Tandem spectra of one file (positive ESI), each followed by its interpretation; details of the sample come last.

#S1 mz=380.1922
157.1234 999 C9H17O2+
186.1491 353 C10H20NO2+
114.0682 205
167.1074 161 C10H15O2+
109.1017 128 C8H13+
158.1286 112
204.0610 110
121.1004 96
127.1126 93 C8H15O+
111.1193 83
139.0578 80
173.1181 80 C9H17O3+
126.0924 73
115.0790 72
234.0202 69
123.0271 60
168.1380 51
123.1188 49
113.0241 44 C5H5O3+
151.1135 42 C10H15O+
169.1256 41
105.0711 40 C8H9+
Assignment: The ion is C16H30NO9+. This scan alone may not settle the call. RT 2.1 min.

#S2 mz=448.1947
259.1198 999
284.1146 275
448.1939 268 precursor
302.1273 232 C14H16N5O3+
406.1720 214 C18H24N5O6+ loss of CH2N2
260.1221 139
301.1391 124 C11H19N5O5+•
265.1195 83 C13H17N2O4+
285.1175 68
407.1767 62
130.0509 52 C5H8NO3+
132.0457 40 C8H6NO+
210.1106 40
Assignment: [M+H]+ of C19H25N7O6; best candidate, uncertain: NC1=NC2NCC(CNc3ccc(C(=O)NC(CCC(=O)O)C(=O)O)cc3)NC2C(=O)N1. RT 2.3 min.
Structure candidates for C19H25N7O6 [M+H]+, most likely first: NC1=NC2NCC(CNc3ccc(C(=O)NC(CCC(=O)O)C(=O)O)cc3)NC2C(=O)N1 (0.58) | none of these (0.42)

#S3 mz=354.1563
151.0396 999 C8H7O3+
201.1025 205
335.1611 87
152.0433 78
219.1142 69
144.1020 49 C7H14NO2+
202.1055 47
Assignment: The ion is C17H24NO7+. This scan alone may not settle the call. RT 2.3 min.

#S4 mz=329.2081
168.1026 999 C9H14NO2+
329.2079 146 precursor
162.1132 126 C7H16NO3+
169.1061 94
186.1129 91 C9H16NO3+
140.1077 75 C8H14NO+
270.1334 51
Assignment: Ion C16H29N2O5+, likely [M+H]+ of C16H28N2O5; structure open. RT 2.4 min.
Structure candidates for C16H28N2O5 [M+H]+, most likely first: C[N+](C)(C)CC(CC(=O)[O-])OC(=O)CCC(=O)N1CCCCC1 (in silico) (0.18) | none of these (0.82)

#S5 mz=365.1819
135.1174 999 C10H15+
109.1018 367 C8H13+
153.1286 311 C10H17O+
171.1390 217 C10H19O2+
107.0859 214 C8H11+
95.0863 139 C7H11+
251.1407 121
136.1207 120
93.0706 110 C7H9+
141.0184 105 C6H5O4+
169.1224 72 C10H17O2+
123.1186 72
148.1120 59
154.1322 57
151.1138 47
192.1040 42
81.0695 42 C6H9+
Assignment: Ion C16H29O9+, likely [M+H]+ of C16H28O9; structure open. RT 2.4 min.

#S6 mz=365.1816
135.1181 999 C10H15+
107.0856 265 C8H11+
171.1396 218 C10H19O2+
153.1277 209 C10H17O+
109.1019 173 C8H13+
93.0720 155
141.0188 148 C6H5O4+
136.1197 117
95.0871 98
91.0559 74
172.0444 69
251.1408 69
81.0720 67
191.1123 61
94.0748 60
123.1173 58 C9H15+
215.0874 50
204.1245 49
110.1041 49
141.1281 47 C9H17O+
85.0291 43 C4H5O2+
148.1127 42
112.0843 41
Assignment: Ion C16H29O9+, likely [M+H]+ of C16H28O9; structure open. RT 2.5 min.

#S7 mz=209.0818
131.0502 999 C9H7O+ loss of C2H6O3
103.0553 607 C8H7+
123.0449 474 C7H7O2+ loss of C4H6O2
149.0590 305
147.0438 130
117.0721 96
145.0640 71
104.0560 59
115.0563 58
163.1254 58
77.0389 48 C6H5+
121.0779 45
107.0611 42
Assignment: Best ion formula, uncertain: C11H13O4+. May be an in-source fragment. RT 2.5 min.

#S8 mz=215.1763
86.0973 999 C5H12N+
142.1237 500 C8H16NO+ (piece *CCCCCNC(=O)CC)
159.1505 396 C8H19N2O+ (piece *NCCCCCNC(=O)CC)
87.1005 99
86.0608 89 C4H8NO+ (piece *CNC(=O)CC)
135.0813 83
91.0561 73
168.0839 63
79.0544 59 C6H7+
69.0704 57 C5H9+
154.0616 41
Assignment: Likely N-[5-(propanoylamino)pentyl]propanamide, CCC(=O)NCCCCCNC(=O)CC (C11H22N2O2, [M+H]+). RT 2.6 min.
Structure candidates for C11H22N2O2 [M+H]+, most likely first: N-[5-(propanoylamino)pentyl]propanamide, CCC(=O)NCCCCCNC(=O)CC (0.72) | none of these (0.28)

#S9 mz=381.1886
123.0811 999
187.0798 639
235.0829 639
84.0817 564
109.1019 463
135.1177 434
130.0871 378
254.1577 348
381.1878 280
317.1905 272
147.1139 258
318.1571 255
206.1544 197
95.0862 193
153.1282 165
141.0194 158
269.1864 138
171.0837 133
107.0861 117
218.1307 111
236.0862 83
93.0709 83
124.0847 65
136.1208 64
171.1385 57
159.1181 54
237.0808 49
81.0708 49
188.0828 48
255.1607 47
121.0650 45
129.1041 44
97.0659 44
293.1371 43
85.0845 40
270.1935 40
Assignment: Tentative formulas, best first: C16H33N2O4S2+ (91% of fragment height). Fragments with one fitting formula: 159.1181 C12H15+, 141.0194 C6H5O4+, 135.1177 C10H15+, 130.0871 C6H12NO2+, 109.1019 C8H13+, 107.0861 C8H11+, 95.0862 C7H11+, 93.0709 C7H9+, 84.0817 C5H10N+. Commonly read as 84.0817 (lysine or pipecolate immonium), though other structures fit. RT 2.6 min.

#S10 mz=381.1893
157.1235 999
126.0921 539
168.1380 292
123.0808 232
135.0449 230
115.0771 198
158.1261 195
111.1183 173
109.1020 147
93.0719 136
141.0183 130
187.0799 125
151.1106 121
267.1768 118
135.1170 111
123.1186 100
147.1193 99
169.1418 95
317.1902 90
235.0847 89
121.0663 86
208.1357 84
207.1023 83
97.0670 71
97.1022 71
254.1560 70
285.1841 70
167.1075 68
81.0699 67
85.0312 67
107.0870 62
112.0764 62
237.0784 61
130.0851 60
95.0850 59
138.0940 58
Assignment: Fragments with one fitting formula: 157.1235 C9H17O2+, 135.1170 C10H15+, 126.0921 C7H12NO+, 121.0663 C8H9O+, 112.0764 C6H10NO+, 111.1183 C8H15+, 109.1020 C8H13+, 107.0870 C8H11+, 97.1022 C7H13+, 81.0699 C6H9+. RT 2.6 min.

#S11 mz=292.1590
89.0428 999 C4H9S+
292.1582 244 precursor
85.0294 103 C4H5O2+
144.1033 69 C7H14NO2+
130.0868 56 C6H12NO2+
90.0452 49
185.0817 46 C9H13O4+
Assignment: Best ion formula, uncertain: C13H26NO4S+. RT 2.7 min.

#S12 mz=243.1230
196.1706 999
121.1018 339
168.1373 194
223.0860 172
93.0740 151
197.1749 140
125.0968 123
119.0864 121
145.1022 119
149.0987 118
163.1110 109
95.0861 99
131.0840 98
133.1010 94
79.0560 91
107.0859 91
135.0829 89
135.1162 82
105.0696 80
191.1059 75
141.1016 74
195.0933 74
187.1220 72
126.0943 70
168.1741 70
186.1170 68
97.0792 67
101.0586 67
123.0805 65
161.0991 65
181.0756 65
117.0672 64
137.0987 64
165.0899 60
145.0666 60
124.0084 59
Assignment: The ion is C12H19O5+. This scan alone may not settle the call. Much of the strong signal is not assigned to this ion. RT 3.0 min.

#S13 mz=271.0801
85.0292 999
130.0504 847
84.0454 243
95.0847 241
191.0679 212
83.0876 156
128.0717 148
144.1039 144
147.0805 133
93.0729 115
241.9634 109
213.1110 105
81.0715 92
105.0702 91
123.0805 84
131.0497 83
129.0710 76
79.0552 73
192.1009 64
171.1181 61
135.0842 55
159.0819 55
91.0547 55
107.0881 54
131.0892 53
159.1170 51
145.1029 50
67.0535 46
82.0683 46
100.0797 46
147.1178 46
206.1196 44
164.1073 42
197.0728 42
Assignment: The ion is C10H16NaO7+. This ion alone may not settle the call. Much of the strong signal is not assigned to this ion. RT 3.1 min.

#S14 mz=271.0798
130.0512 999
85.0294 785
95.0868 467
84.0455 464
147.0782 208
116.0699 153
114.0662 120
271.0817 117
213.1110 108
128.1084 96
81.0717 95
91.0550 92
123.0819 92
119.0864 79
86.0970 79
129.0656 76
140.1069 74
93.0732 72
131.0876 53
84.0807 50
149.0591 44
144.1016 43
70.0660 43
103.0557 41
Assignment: The ion is C10H16NaO7+. This ion alone may not settle the call. Much of the strong signal is not assigned to this ion. RT 3.2 min.

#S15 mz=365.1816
153.1282 999 C10H17O+
135.1178 935 C10H15+
95.0864 817 C7H11+
107.0864 636 C8H11+
93.0706 263 C7H9+
141.0188 163 C6H5O4+
109.1017 101 C8H13+
154.1313 92
136.1208 82
100.0757 65
108.0884 56
113.0239 51 C5H5O3+
81.0707 50 C6H9+
85.0302 49
96.0895 47
Assignment: Ion C16H29O9+, likely [M+H]+ of C16H28O9; structure open. RT 3.2 min.

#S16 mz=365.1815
141.0190 999 C6H5O4+
135.1174 674 C10H15+
153.1281 497 C10H17O+
109.1020 442 C8H13+
107.0867 435 C8H11+
159.1170 294 C12H15+
171.1383 269 C10H19O2+
93.0708 258 C7H9+
145.1017 220 C11H13+
105.0700 214 C8H9+
147.1177 203 C11H15+
149.1334 201 C11H17+
133.1018 175 C10H13+
95.0868 146 C7H11+
177.1285 136 C12H17O+
201.1282 114 C14H17O+
293.1396 113 C16H21O5+ loss of H8O4
121.1018 113 C9H13+
175.1133 112 C12H15O+
159.0303 107 C6H7O5+
97.0655 106 C6H9O+
123.1166 97 C9H15+
119.0864 97 C9H11+
159.0816 91 C11H11O+
275.1283 88 C16H19O4+ loss of H10O5
229.1247 87 C15H17O2+
157.1005 87
171.0807 86 C12H11O+
131.0865 82 C10H11+
136.1224 79
247.1340 75 C15H19O3+
183.1176 74 C14H15+
160.1205 74
163.1137 74
139.1110 68
143.0844 67
Assignment: Ion C16H29O9+, likely [M+H]+ of C16H28O9; structure open. RT 3.3 min.

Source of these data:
Organism: Homo sapiens
Acquired on: maXis
Preparation in this study: Swabs extracted in 90% ethanol; samples injected in 50% MeOH with 1 uM sulfadimethoxine; C18 reversed-phase UHPLC on a Bruker maXis Impact, positive mode MS/MS.
Material: urine
Clinical group: pregnant
Treatment: before probiotic supplement
Method: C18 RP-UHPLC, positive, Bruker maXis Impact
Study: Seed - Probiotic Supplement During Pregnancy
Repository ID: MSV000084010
